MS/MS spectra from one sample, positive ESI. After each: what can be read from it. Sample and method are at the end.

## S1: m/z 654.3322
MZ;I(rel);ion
184.0740;20;
292.1537;25;C16H22NO4+
293.1586;25;
310.1640;3;
311.1686;8;
353.1787;3;
581.2438;36;C29H43O8P2+ (C4H11N lost)
637.3056;100;C33H51O8P2+ (NH3 lost)
ID: Ion formula probably C33H54NO8P2+. This scan alone may not settle the call. RT = 809 s

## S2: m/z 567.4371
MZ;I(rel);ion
71.9096;9;
184.0738;13;
248.1283;53;C14H18NO3+
266.1391;100;C14H20NO4+
378.2641;21;C22H36NO4+ (C10H23NO2 lost)
ID: C32H59N2O6+; most likely C32H55NO6 as [M+NH4]+. No structure assigned. RT = 817 s

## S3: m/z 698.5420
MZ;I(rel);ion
89.0603;8;C4H9O2+
133.0862;11;C6H13O3+
184.0738;22;
311.2947;100;C20H39O2+
623.9008;3;
ID: [M+NH4]+ of C36H72O11; probably CCCCCCCCCCCCCCCCCC(=O)OCCOCCOCCOCCOCCOCCOCCOCCOCCO or a near isomer. RT = 814 s.
Candidates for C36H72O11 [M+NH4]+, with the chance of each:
  CCCCCCCCCCCCCCCCCC(=O)OCCOCCOCCOCCOCCOCCOCCOCCOCCO 0.70
  other 0.30

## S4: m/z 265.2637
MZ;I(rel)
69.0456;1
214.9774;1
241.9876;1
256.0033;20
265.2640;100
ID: Ion formula probably C17H33N2+. This scan alone may not settle the call. RT = 821 s

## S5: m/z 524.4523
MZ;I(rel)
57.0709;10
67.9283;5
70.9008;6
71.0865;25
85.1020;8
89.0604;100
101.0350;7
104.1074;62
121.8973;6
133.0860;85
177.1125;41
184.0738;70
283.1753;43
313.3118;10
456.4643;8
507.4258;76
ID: Precursor loses NH3 to 507.4258. Fragments with one fitting formula: 133.0860 C6H13O3+, 104.1074 C5H14NO+, 101.0350 C3H5N2O2+, 89.0604 C4H9O2+, 85.1020 C6H13+. RT = 814 s

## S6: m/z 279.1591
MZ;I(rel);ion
57.0708;12;C4H9+
149.0236;100;C8H5O3+ (C8H18O lost)
276.0900;3;
ID: [M+H]+ of C16H22O4; a weak lead is Diisobutyl phthalate, CC(C)COC(=O)c1ccccc1C(=O)OCC(C)C or something close to it. RT = 808 s.
Candidates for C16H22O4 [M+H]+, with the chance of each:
  Dibutyl phthalate, CCCCOC(=O)c1ccccc1C(=O)OCCCC 0.30
  Diisobutyl phthalate, CC(C)COC(=O)c1ccccc1C(=O)OCC(C)C 0.14
  MEHP, CCCCC(CC)COC(=O)c1ccccc1C(=O)O 0.05
  other 0.51

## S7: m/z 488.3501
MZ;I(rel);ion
250.2287;3;
264.2687;100;C18H34N+
390.3723;29;C26H48NO+ (H3PO4 lost)
444.6636;3;
488.3490;20;C26H51NO5P+ (precursor)
ID: A weak lead: CerP 26:1;O2, C26H52NO6P, [M+H-H2O]+. RT = 779 s

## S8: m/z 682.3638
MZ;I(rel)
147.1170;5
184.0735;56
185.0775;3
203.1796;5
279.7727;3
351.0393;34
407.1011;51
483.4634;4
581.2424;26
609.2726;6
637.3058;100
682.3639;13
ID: Precursor loses C2H7N to 637.3058. Fragments with one fitting formula: 147.1170 C11H15+. RT = 782 s

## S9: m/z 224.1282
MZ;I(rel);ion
54.0536;2;
73.0291;4;C3H5O2+ (C9H13NO lost)
121.0648;3;C8H9O+ (C4H9NO2 lost)
136.0219;3;
165.0549;12;C9H9O3+ (C3H9N lost)
224.1286;100;C12H18NO3+ (precursor)
ID: Ion formula probably C12H18NO3+. RT = 797 s

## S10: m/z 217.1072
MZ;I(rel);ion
89.0604;5;C4H9O2+ (C6H8O3 lost)
101.0607;3;
111.0443;21;C6H7O2+ (C4H10O3 lost)
129.0546;8;C6H9O3+ (C4H8O2 lost)
155.0705;37;C8H11O3+ (C2H6O2 lost)
173.0812;83;C8H13O4+ (C2H4O lost)
199.0961;9;C10H15O4+ (H2O lost)
217.1074;100;C10H17O5+ (precursor)
ID: Composition C10H17O5+; not identified further. This scan alone may not settle the call. RT = 786 s

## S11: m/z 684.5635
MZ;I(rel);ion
57.0709;21;C4H9+
71.0863;23;C5H11+
73.0659;14;
85.1020;16;C6H13+
89.0603;100;
97.1018;8;C7H13+
101.0969;26;C6H13O+
117.0916;25;C6H13O2+
133.0861;38;
145.1225;54;C8H17O2+
177.1128;18;
184.0734;29;
189.1491;38;C10H21O3+
285.2803;15;C18H37O2+
329.3062;16;C20H41O3+
355.0693;8;
429.0882;18;
684.5626;84;C36H78NO10+ (precursor)
ID: C36H78NO10+; most likely C36H74O10 as [M+NH4]+. No structure assigned. Likely class: Organooxygen compounds. RT = 812 s.
Candidates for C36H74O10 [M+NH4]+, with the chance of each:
  CCCCCCCCCCCCCCOCCOCCOCCOCCOCCOCCOCCOCCOCCOCCCC (in silico) 0.13
  other 0.87

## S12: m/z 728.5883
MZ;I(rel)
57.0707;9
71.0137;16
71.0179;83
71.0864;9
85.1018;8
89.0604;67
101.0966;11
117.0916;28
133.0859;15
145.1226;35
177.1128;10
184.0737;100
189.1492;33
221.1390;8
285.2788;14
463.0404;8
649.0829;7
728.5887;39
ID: Fragments with one fitting formula: 145.1226 C8H17O2+, 133.0859 C6H13O3+, 117.0916 C6H13O2+, 101.0966 C6H13O+, 89.0604 C4H9O2+, 85.1018 C6H13+. RT = 801 s

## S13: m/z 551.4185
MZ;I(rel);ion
142.9486;8;
184.0740;13;
204.0489;7;
264.2682;48;C18H34N+
287.0579;7;
355.3304;7;
390.3732;22;C26H48NO+ (C2H12NO5P lost)
408.3849;63;C26H50NO2+ (C2H10NO4P lost)
412.9630;7;
488.3505;100;C26H51NO5P+ (C2H9NO lost)
ID: Ion formula probably C28H60N2O6P+. RT = 793 s.
Candidates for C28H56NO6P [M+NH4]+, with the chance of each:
  CCCCCCCCCCCCCC=CC(O)C(COP(=O)(O)OCC)NC(=O)CCCCCCC (in silico) 0.09
  other 0.91

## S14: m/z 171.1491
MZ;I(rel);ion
71.0499;8;C4H7O+ (C5H12N2 lost)
72.0454;12;C3H6NO+ (C6H13N lost)
89.0667;6;
89.0717;42;C3H9N2O+ (C6H10 lost)
91.1057;6;
100.1127;31;C6H14N+ (C3H5NO lost)
111.0922;11;C6H11N2+ (C3H8O lost)
113.1080;29;C6H13N2+ (C3H6O lost)
128.0501;7;
154.1346;26;
171.1497;100;C9H19N2O+ (precursor)
ID: C9H19N2O+; most likely C9H18N2O as [M+H]+. No structure assigned. RT = 793 s

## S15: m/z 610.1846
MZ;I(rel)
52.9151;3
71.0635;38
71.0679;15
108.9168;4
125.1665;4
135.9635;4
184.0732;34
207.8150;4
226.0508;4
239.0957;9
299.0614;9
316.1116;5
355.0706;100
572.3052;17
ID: Likely siloxane background ion. This scan alone may not settle the call. RT = 794 s

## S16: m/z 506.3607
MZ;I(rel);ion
144.1388;3;
264.2688;100;C18H34N+
390.3731;33;
408.3836;27;C26H50NO2+ (H3PO4 lost)
488.3505;28;C26H51NO5P+ (H2O lost)
ID: Likely the lipid CerP 26:1;O2 (C26H52NO6P, [M+H]+). RT = 819 s

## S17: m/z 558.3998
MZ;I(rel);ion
71.0387;54;
71.0430;23;
127.9114;6;
127.9207;5;
135.0838;7;
154.9195;6;
174.1613;6;
179.0715;8;
184.0738;25;
187.7932;6;
197.0813;100;C10H13O4+
215.0927;10;
239.0910;72;C12H15O5+
257.1023;34;C12H17O6+
327.2136;7;
369.2269;12;C20H33O6+ (C10H23NO2 lost)
474.7861;6;
477.8025;6;
ID: C30H56NO8+; most likely C30H52O8 as [M+NH4]+. No structure assigned. RT = 790 s

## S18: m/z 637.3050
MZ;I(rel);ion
184.0731;13;
336.2006;3;
423.2856;4;
525.1779;8;
581.2435;100;C29H43O8P2+ (C4H8 lost)
601.1842;4;
637.3044;65;C33H51O8P2+ (precursor)
ID: Ion formula probably C33H51O8P2+. This ion alone may not settle the call. RT = 800 s

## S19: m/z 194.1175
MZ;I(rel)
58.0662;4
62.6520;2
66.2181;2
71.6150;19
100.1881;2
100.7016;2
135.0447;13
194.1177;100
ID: Composition C11H16NO2+; not identified further. RT = 821 s

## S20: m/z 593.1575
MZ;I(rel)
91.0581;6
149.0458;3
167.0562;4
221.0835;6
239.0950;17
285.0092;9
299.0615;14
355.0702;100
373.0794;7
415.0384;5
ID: Likely siloxane background ion. RT = 820 s

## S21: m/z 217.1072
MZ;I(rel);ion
89.0601;6;C4H9O2+ (C6H8O3 lost)
111.0443;22;C6H7O2+ (C4H10O3 lost)
129.0549;12;C6H9O3+ (C4H8O2 lost)
155.0706;39;C8H11O3+ (C2H6O2 lost)
173.0811;81;C8H13O4+ (C2H4O lost)
199.0968;12;C10H15O4+ (H2O lost)
217.1070;100;C10H17O5+ (precursor)
ID: Tentatively Lactone G (AA-DEG), O=C1CCCCC(=O)OCCOCCO1 (C10H16O5, [M+H]+). This scan alone may not settle the call. RT = 807 s.
Candidates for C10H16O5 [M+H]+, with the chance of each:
  Lactone G (AA-DEG), O=C1CCCCC(=O)OCCOCCO1 0.58
  other 0.42

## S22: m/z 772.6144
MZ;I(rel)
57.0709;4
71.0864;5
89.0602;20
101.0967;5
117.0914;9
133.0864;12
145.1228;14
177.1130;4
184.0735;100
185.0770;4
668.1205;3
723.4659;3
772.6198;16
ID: Fragments with one fitting formula: 145.1228 C8H17O2+, 133.0864 C6H13O3+, 117.0914 C6H13O2+, 101.0967 C6H13O+, 89.0602 C4H9O2+. RT = 794 s

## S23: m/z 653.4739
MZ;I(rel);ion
184.0732;9;
274.1461;5;
292.1546;100;C16H22NO4+
310.1651;44;C16H24NO5+
334.1645;8;C18H24NO5+
352.1764;16;C18H26NO6+
422.2906;7;C24H40NO5+
ID: Ion formula probably C36H65N2O8+. RT = 806 s

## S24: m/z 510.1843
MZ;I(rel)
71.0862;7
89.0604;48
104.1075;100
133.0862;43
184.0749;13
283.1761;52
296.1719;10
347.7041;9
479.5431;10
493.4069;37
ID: Ranked ion formulas (unconfirmed): C17H36NO14S+ (score 0.16, explains 70%). Fragments with one fitting formula: 133.0862 C6H13O3+, 104.1075 C5H14NO+, 89.0604 C4H9O2+, 71.0862 C5H11+. RT = 783 s

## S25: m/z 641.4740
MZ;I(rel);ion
71.0749;6;
71.0790;30;
184.0733;28;
262.1443;5;C15H20NO3+
280.1544;100;C15H22NO4+
298.1650;50;C15H24NO5+
340.1761;14;C17H26NO6+
410.2922;4;C23H40NO5+
ID: Ion formula probably C35H65N2O8+. RT = 792 s

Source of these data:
Source: Mus musculus
MS platform: Q Exactive
Extract: chloroform lipid extract, 3x diluted
Genotype: wild type
Material: whole brain
Project: MetaboLights MTBLS378 - GNPS FDR-controlled metabolite annotation for high-resolution imaging mass spectrometry imaging MS (LC-MS assay)
